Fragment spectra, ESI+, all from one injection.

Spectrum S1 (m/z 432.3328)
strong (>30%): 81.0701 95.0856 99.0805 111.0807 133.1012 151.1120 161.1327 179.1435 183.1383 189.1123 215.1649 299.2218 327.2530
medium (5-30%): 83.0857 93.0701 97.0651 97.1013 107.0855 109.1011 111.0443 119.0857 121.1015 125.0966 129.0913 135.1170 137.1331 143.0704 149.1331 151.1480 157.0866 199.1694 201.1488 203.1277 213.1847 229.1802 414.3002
By mass alone: 161.1327 C12H17+, 157.0866 C8H13O3+, 151.1480 C11H19+, 151.1120 C10H15O+, 149.1331 C11H17+, 143.0704 C7H11O3+, 137.1331 C10H17+, 135.1170 C10H15+, 133.1012 C10H13+, 129.0913 C7H13O2+, 125.0966 C8H13O+, 121.1015 C9H13+, 119.0857 C9H11+, 111.0807 C7H11O+, 111.0443 C6H7O2+, 109.1011 C8H13+, 107.0855 C8H11+, 99.0805 C6H11O+, 97.1013 C7H13+, 97.0651 C6H9O+, 95.0856 C7H11+, 93.0701 C7H9+, 83.0857 C6H11+, 81.0701 C6H9+. No confident formula. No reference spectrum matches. Retention time: 669 s.

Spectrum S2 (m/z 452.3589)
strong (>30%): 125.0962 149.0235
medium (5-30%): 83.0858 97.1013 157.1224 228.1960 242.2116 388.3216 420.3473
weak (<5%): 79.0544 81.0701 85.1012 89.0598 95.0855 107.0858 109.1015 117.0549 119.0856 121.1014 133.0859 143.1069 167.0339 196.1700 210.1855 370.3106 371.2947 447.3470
By mass alone: 157.1224 C9H17O2+, 125.0962 C8H13O+, 97.1013 C7H13+, 83.0858 C6H11+. No confident formula. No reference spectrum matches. Retention time: 669 s.

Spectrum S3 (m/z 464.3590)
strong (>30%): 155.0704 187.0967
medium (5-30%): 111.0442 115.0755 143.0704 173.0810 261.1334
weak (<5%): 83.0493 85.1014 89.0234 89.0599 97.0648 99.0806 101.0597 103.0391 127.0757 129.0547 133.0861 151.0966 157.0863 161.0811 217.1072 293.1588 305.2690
By mass alone: 173.0810 C8H13O4+, 155.0704 C8H11O3+, 143.0704 C7H11O3+, 115.0755 C6H11O2+, 111.0442 C6H7O2+. No confident formula. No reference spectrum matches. Retention time: 669 s.

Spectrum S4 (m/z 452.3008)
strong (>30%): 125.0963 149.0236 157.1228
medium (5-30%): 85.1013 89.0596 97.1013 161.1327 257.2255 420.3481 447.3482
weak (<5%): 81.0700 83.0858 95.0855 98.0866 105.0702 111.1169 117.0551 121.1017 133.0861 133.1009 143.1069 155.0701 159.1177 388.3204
By mass alone: 161.1327 C12H17+, 157.1228 C9H17O2+, 125.0963 C8H13O+, 97.1013 C7H13+, 89.0596 C4H9O2+, 85.1013 C6H13+. No confident formula. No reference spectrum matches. Retention time: 671 s.

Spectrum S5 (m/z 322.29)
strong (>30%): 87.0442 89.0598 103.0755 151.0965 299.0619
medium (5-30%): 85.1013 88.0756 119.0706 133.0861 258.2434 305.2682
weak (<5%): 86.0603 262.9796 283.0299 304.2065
By mass alone: 119.0706 C5H11O3+, 103.0755 C5H11O2+, 89.0598 C4H9O2+, 88.0756 C4H10NO+, 87.0442 C4H7O2+, 85.1013 C6H13+. Possible markers: 89.0598 (polyethylene glycol unit). No confident formula. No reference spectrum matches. Retention time: 672 s.

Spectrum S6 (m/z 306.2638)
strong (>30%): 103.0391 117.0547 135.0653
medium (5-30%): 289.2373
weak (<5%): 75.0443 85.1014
By mass alone: 135.0653 C5H11O4+, 103.0391 C4H7O3+. No confident formula. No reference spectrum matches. Retention time: 664 s.

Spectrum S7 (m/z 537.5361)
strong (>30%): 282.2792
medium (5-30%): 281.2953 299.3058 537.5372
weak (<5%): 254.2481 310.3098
No confident formula. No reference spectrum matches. Retention time: 667 s.

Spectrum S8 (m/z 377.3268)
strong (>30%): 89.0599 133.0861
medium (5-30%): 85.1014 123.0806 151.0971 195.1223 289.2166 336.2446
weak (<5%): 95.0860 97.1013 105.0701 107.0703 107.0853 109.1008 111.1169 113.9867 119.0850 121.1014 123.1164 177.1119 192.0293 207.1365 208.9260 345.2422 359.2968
By mass alone: 151.0971 C6H15O4+, 133.0861 C6H13O3+, 123.0806 C8H11O+, 89.0599 C4H9O2+, 85.1014 C6H13+. Possible markers: 133.0861 (polyethylene glycol unit), 89.0599 (polyethylene glycol unit). No confident formula. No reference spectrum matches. Retention time: 668 s.

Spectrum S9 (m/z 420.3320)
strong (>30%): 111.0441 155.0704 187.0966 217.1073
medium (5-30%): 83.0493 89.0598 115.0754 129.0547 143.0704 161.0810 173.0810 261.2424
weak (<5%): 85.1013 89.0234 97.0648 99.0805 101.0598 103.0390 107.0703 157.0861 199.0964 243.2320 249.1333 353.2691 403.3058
By mass alone: 173.0810 C8H13O4+, 161.0810 C7H13O4+, 155.0704 C8H11O3+, 143.0704 C7H11O3+, 129.0547 C6H9O3+, 115.0754 C6H11O2+, 111.0441 C6H7O2+, 89.0598 C4H9O2+, 83.0493 C5H7O+. No confident formula. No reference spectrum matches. Retention time: 671 s.

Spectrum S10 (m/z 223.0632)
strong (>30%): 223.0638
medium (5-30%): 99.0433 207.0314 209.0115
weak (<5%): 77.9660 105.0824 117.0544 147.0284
Reads as siloxane background ion. A better scan would help confirm this. Retention time: 671 s.

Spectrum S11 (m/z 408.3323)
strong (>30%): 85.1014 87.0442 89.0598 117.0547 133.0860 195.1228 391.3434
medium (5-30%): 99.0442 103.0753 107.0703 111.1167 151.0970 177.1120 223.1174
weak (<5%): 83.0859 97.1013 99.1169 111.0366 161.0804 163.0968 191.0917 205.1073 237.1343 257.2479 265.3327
By mass alone: 151.0970 C6H15O4+, 133.0860 C6H13O3+, 117.0547 C5H9O3+, 111.1167 C8H15+, 107.0703 C4H11O3+, 103.0753 C5H11O2+, 99.0442 C5H7O2+, 89.0598 C4H9O2+, 87.0442 C4H7O2+, 85.1014 C6H13+. Possible markers: 133.0860 (polyethylene glycol unit), 89.0598 (polyethylene glycol unit). No confident formula. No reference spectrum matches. Retention time: 662 s.

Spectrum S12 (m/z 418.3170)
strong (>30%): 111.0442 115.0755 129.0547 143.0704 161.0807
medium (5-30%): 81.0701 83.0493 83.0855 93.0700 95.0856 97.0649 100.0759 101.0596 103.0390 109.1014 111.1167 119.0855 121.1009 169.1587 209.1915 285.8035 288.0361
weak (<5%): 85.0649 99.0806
By mass alone: 169.1587 C11H21O+, 143.0704 C7H11O3+, 129.0547 C6H9O3+, 121.1009 C9H13+, 119.0855 C9H11+, 115.0755 C6H11O2+, 111.1167 C8H15+, 111.0442 C6H7O2+, 109.1014 C8H13+, 103.0390 C4H7O3+, 101.0596 C5H9O2+, 100.0759 C5H10NO+, 97.0649 C6H9O+, 95.0856 C7H11+, 93.0700 C7H9+, 83.0855 C6H11+, 83.0493 C5H7O+, 81.0701 C6H9+. No confident formula. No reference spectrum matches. Retention time: 665 s.

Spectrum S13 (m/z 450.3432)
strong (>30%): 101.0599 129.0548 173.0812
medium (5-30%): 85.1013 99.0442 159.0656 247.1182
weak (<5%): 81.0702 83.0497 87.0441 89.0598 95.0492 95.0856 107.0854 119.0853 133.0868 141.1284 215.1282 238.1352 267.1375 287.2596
By mass alone: 173.0812 C8H13O4+, 159.0656 C7H11O4+, 129.0548 C6H9O3+, 101.0599 C5H9O2+, 99.0442 C5H7O2+, 85.1013 C6H13+. No confident formula. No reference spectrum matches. Retention time: 667 s.

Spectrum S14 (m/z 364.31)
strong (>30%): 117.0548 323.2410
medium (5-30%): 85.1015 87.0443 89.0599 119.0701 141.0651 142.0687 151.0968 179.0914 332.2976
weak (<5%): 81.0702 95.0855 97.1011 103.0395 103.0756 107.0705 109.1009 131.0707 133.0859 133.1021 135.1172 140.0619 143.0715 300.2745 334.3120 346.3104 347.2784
By mass alone: 151.0968 C6H15O4+, 119.0701 C5H11O3+, 117.0548 C5H9O3+, 89.0599 C4H9O2+, 87.0443 C4H7O2+, 85.1015 C6H13+. No confident formula. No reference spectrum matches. Retention time: 670 s.

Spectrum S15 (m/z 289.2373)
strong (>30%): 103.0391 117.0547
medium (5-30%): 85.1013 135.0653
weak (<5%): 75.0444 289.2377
By mass alone: 135.0653 C5H11O4+, 117.0547 C5H9O3+, 103.0391 C4H7O3+, 85.1013 C6H13+. No confident formula. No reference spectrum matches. Retention time: 664 s.

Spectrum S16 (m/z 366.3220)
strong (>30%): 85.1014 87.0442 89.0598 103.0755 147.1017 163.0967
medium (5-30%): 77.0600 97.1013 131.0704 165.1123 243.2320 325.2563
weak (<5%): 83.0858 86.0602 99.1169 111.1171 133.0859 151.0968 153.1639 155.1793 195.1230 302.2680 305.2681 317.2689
By mass alone: 165.1123 C7H17O4+, 163.0967 C7H15O4+, 147.1017 C7H15O3+, 131.0704 C6H11O3+, 103.0755 C5H11O2+, 97.1013 C7H13+, 89.0598 C4H9O2+, 87.0442 C4H7O2+, 85.1014 C6H13+, 77.0600 C3H9O2+. Possible markers: 89.0598 (polyethylene glycol unit). No confident formula. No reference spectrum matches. Retention time: 666 s.

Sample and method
Source given for the study: environmental samples
Instrument: Q Exactive
Study design: Untargeted LC-MS/MS of solid-phase extracted dissolved organic matter from coral reef waters around Moorea. Samples include reef and mesocosm incubation waters with corals and algae, plus process blanks.
Extract: solid-phase extraction (PPL)
Setting: coral reef, Moorea
Material: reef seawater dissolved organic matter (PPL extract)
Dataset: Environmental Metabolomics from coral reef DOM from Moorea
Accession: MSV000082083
